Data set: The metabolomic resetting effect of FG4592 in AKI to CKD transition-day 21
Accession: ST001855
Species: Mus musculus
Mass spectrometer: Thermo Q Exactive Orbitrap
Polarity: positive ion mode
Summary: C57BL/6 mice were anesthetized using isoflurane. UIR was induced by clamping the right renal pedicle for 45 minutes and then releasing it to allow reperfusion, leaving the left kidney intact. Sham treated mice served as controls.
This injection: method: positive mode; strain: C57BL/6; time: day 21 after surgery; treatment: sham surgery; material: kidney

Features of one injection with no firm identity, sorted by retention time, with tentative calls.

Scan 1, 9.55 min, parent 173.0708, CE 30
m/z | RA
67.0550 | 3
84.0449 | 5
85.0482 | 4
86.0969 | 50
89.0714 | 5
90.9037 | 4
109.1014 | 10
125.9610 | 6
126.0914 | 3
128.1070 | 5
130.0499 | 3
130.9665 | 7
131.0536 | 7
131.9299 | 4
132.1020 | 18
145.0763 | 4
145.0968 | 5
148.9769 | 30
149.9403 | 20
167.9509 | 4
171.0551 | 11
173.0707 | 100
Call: By mass alone: 145.0763 C9H9N2+, 109.1014 C8H13+, 84.0449 C4H6NO+, 67.0550 C5H7+. The spectrum may be mixed.

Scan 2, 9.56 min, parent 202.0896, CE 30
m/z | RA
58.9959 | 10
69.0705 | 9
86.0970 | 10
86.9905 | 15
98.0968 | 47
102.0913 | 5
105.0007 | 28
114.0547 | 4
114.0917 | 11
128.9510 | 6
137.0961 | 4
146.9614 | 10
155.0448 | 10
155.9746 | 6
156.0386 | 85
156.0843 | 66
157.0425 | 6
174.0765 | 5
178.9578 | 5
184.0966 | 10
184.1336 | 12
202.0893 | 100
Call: Mass differences fit CH2O2 to 156.0843. By mass alone: 114.0917 C6H12NO+, 102.0913 C5H12NO+, 98.0968 C6H12N+, 86.0970 C5H12N+, 69.0705 C5H9+.

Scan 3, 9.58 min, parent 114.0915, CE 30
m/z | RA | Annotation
59.0499 | 3 | C3H7O+ (C3H5N lost)
68.0501 | 11 | C4H6N+ (C2H6O lost)
69.0341 | 2 | C4H5O+ (C2H7N lost)
69.0705 | 7 | C5H9+ (CH3NO lost)
70.0294 | 11 | C3H4NO+ (C3H8 lost)
70.0658 | 5 | C4H8N+ (C2H4O lost)
71.0297 | 14 | 
72.0449 | 3 | C3H6NO+ (C3H6 lost)
72.0814 | 4 | C4H10N+ (C2H2O lost)
72.9378 | 2 | 
73.0475 | 2 | 
74.0606 | 3 | C3H8NO+ (C3H4 lost)
79.0547 | 4 | C6H7+ (H2O + NH3 lost)
80.0349 | 8 | 
86.0605 | 6 | C4H8NO+ (C2H4 lost)
87.0446 | 5 | 
91.0578 | 13 | 
96.0084 | 6 | 
96.0447 | 2 | 
96.0812 | 4 | C6H10N+ (H2O lost)
97.0652 | 2 | C6H9O+ (NH3 lost)
114.0915 | 100 | precursor
Call: Ion C6H12NO+, likely [M+H]+ of C6H11NO; structure open. (p = 0.77) The spectrum may be mixed.
Possible structures for C6H11NO [M+H]+ (probability): Caprolactam, OC1=NCCCCC1 (0.22); 2-hydroxyhexanenitrile, CCCCC(O)C#N (0.04); none of these (0.74)
